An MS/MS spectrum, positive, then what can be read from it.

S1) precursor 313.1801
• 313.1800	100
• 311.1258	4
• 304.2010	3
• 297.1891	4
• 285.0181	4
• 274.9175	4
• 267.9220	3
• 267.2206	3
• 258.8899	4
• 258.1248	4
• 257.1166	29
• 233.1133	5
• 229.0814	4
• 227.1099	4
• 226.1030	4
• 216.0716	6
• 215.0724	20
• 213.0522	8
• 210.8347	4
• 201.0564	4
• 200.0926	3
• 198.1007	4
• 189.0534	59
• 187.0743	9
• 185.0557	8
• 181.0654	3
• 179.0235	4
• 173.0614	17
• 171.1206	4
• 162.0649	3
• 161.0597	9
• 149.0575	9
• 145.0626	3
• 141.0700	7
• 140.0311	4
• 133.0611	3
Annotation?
Likely formula C20H24O3 ([M+H]+, ion C20H25O3+). A better scan would help confirm this. Observed at 8.6 min.
Assigned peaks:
  141.0700 C11H9+
  161.0597 C10H9O2+
  181.0654 C13H9O+
  187.0743 C12H11O2+
  189.0534 C11H9O3+
  257.1166 C16H17O3+ loss of C4H8
  313.1800 C20H25O3+ precursor
Ranked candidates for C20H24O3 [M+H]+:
  C=CC(C)(C)c1cc2ccc(OC)c(CC=C(C)C)c2oc1=O: 4%
  4-[(2E)-3,7-dimethylocta-2,6-dienyl]-3-methoxychromen-2-one, COc1c(CC=C(C)CCC=C(C)C)c2ccccc2oc1=O: 4%
  7-hydroxy-2-methyl-6,8-bis(3-methylbut-2-enyl)chromen-4-one, CC(C)=CCc1cc2c(=O)cc(C)oc2c(CC=C(C)C)c1O: 3%
  not listed: 89%

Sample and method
Source: Citrus sinensis
MS platform: maXis 4G
Preparation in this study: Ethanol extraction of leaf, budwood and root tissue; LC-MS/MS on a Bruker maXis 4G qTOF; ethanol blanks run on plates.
Material: Roots
Strain: Hamlin scion
Extract: ethanol
Study: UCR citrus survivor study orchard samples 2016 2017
